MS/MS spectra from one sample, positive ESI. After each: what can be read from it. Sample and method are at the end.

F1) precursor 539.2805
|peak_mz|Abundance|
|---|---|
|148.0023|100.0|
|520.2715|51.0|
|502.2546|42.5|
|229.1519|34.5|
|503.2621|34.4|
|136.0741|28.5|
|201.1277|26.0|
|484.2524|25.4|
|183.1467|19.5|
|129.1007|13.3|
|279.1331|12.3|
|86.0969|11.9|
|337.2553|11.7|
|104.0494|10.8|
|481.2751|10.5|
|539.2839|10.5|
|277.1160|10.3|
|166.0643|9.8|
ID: Low-mass fragments fit 104.0494 C7H6N+, 86.0969 C5H12N+. RT = 4.2 min

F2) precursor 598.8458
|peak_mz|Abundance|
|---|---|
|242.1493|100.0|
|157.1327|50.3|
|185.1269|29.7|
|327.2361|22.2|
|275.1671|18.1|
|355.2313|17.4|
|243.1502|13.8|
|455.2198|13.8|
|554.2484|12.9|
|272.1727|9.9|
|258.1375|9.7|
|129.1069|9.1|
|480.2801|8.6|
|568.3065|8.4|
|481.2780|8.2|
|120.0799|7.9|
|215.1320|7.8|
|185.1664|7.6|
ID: Low-mass fragments fit 120.0799 C8H10N+. RT = 4.2 min

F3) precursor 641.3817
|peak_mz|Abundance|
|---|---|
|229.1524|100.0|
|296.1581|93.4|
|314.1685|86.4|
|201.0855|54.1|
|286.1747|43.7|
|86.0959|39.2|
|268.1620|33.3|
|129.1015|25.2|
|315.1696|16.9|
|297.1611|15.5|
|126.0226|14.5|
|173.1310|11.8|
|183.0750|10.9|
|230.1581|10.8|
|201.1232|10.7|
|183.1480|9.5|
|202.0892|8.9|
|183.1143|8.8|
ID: Tentative composition C30H53N6O9+. Estimated probability 0.65. RT = 4.2 min.
Annotated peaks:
286.1747 = C13H24N3O4+
201.1232 = C9H17N2O3+
201.0855 = C8H13N2O4+
183.1480 = C10H19N2O+
183.0750 = C8H11N2O3+
173.1310 = C13H17+
129.1015 = C6H13N2O+
86.0959 = C5H12N+

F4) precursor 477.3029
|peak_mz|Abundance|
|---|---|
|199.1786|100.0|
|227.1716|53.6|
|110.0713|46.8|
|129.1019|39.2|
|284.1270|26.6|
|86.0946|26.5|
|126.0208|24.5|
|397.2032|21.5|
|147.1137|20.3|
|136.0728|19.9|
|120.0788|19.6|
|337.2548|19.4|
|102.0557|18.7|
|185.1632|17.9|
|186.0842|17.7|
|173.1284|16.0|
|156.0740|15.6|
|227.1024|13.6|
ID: Low-mass fragments fit 102.0557 C4H8NO2+. RT = 4.3 min

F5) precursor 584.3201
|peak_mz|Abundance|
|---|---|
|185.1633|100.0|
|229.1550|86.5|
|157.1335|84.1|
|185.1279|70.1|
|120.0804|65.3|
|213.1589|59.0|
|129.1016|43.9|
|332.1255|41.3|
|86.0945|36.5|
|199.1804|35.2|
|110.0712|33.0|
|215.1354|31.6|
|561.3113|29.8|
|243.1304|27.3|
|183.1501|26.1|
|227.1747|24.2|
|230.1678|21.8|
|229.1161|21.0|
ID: Low-mass fragments fit 157.1335 C8H17N2O+, 120.0804 C8H10N+. RT = 4.3 min

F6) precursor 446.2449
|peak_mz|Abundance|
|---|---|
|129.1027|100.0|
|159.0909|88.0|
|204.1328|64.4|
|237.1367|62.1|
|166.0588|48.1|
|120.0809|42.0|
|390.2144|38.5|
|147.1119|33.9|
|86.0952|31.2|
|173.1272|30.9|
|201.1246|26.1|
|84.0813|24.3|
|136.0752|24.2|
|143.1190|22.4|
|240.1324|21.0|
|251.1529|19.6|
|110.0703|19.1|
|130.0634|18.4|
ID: Low-mass fragments fit 159.0909 C10H11N2+, 147.1119 C6H15N2O2+, 129.1027 C6H13N2O+, 120.0809 C8H10N+, 110.0703 C5H8N3+, 86.0952 C5H12N+, 84.0813 C5H10N+. RT = 4.3 min

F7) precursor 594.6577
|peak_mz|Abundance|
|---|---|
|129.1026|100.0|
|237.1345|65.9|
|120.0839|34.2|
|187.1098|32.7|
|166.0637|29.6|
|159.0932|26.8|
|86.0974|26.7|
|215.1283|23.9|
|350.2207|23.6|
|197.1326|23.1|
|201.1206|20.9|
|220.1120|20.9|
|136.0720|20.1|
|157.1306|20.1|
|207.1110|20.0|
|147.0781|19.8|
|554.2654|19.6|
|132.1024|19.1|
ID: Low-mass fragments fit 132.1024 C6H14NO2+, 129.1026 C6H13N2O+. RT = 4.3 min

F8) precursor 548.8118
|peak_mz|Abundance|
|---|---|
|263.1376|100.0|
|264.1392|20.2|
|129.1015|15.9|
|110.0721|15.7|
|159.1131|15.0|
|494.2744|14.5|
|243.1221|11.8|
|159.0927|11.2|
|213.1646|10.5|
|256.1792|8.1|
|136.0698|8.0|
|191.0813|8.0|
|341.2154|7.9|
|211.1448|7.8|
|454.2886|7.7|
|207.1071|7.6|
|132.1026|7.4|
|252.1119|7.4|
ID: Low-mass fragments fit 132.1026 C6H14NO2+. RT = 4.4 min

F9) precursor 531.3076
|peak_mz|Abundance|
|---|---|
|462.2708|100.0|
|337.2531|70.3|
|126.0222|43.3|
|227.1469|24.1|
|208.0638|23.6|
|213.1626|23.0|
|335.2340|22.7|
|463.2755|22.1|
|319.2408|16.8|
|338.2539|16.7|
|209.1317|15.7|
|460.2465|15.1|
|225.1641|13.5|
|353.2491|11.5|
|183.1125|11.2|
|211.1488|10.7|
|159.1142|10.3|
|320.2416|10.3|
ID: Ion C26H47N2O7S+, likely [M+NH4]+ of C26H43NO7S; structure open. Likely class: Steroids and steroid derivatives. A better scan would help confirm this. Estimated probability 0.86. RT = 4.4 min.
Annotated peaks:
460.2465 = C23H40O7S+•
353.2491 = C21H37O2S+
227.1469 = C13H23OS+
225.1641 = C17H21+
213.1626 = C16H21+
211.1488 = C16H19+
208.0638 = C7H14NO4S+
183.1125 = C9H15N2O2+
126.0222 = C2H8NO3S+
Possible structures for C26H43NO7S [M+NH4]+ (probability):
7-oxo-taurodeoxycholate, CC(CCC(=O)NCCS(=O)(=O)O)C1CCC2C3C(=O)CC4CC(O)CCC4(C)C3CC(O)C12C (0.16)
CC(CCC(=O)NCCS(=O)(=O)O)C1CCC2C3C(O)C(=O)C4CC(O)CCC4(C)C3CCC12C (in silico) (0.10)
none of these (0.74)

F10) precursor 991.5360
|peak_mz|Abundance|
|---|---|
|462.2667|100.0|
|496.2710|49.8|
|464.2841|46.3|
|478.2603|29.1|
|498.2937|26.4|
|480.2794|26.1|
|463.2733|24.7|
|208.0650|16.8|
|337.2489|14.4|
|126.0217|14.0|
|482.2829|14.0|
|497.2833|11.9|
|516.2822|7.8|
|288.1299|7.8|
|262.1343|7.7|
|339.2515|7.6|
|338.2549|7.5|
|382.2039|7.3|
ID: Tentative composition C52H83N2O12S2+. Another ion of the same compound would help confirm this. Estimated probability 0.55. RT = 4.4 min.
Annotated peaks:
339.2515 = C20H35O4+
208.0650 = C10H12N2OS+•
126.0217 = C2H8NO3S+

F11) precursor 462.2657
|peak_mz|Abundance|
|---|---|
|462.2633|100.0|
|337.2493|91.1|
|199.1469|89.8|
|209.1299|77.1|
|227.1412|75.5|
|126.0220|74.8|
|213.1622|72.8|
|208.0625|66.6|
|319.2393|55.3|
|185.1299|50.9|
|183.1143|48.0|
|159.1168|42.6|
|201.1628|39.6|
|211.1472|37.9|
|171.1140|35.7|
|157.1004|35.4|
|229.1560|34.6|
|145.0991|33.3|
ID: Tentative composition C26H40NO4S+. May be an in-source fragment. Estimated probability 0.88. RT = 4.4 min.
Annotated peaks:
462.2633 = C26H40NO4S+ (precursor)
337.2493 = C24H33O+
319.2393 = C24H31+
227.1412 = C16H19O+
213.1622 = C16H21+
211.1472 = C16H19+
208.0625 = C7H14NO4S+
201.1628 = C15H21+
199.1469 = C15H19+
159.1168 = C12H15+
157.1004 = C12H13+
126.0220 = C2H8NO3S+

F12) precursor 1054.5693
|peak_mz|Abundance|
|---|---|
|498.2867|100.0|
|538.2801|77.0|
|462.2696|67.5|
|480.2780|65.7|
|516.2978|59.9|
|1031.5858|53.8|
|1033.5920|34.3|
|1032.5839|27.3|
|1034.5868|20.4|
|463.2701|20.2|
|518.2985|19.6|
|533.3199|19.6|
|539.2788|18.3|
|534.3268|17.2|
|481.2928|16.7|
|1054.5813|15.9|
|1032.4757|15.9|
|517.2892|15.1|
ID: Composition C52H90N2NaO14S2+; not identified further. The selected precursor is its M+1 isotope peak. Estimated probability 0.92. RT = 4.6 min

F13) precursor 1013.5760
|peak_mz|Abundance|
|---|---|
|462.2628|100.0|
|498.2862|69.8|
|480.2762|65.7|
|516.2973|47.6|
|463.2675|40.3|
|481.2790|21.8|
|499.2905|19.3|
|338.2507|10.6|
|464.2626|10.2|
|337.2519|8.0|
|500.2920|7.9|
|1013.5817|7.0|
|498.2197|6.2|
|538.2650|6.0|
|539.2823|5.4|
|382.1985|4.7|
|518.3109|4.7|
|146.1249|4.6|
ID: Tentative composition C52H89N2O13S2+. Another ion of the same compound would help confirm this. Estimated probability 0.64. RT = 4.7 min

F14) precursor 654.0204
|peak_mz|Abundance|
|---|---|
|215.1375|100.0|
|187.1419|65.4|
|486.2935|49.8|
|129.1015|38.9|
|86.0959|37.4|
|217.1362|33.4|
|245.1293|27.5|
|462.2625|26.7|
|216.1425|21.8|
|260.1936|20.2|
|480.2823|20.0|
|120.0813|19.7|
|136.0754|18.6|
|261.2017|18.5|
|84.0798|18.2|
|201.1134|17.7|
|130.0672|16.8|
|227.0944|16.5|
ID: Low-mass fragments fit 120.0813 C8H10N+, 86.0959 C5H12N+, 84.0798 C5H10N+. RT = 4.7 min

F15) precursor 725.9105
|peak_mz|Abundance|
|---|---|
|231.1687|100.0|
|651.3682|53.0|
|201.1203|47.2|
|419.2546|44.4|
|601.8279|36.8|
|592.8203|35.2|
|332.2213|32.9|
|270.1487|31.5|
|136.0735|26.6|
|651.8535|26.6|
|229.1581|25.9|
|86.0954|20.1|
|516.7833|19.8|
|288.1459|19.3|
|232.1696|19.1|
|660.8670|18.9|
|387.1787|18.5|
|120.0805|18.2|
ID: Low-mass fragments fit 120.0805 C8H10N+, 86.0954 C5H12N+. RT = 4.8 min

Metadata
Species: Mus musculus
Instrument: maXis
Sample metadata: treatment: gavage of Taurocholic acid; background: antibiotic treated (ampicillin, vancomycin, neomycin, metronidazole); material: duodenum; health: healthy; method: C18 reverse phase, ESI positive, maXis Impact HD; extract: methanol-water (7:3)
Project: Antibiotic Mice All Tissue
Accession: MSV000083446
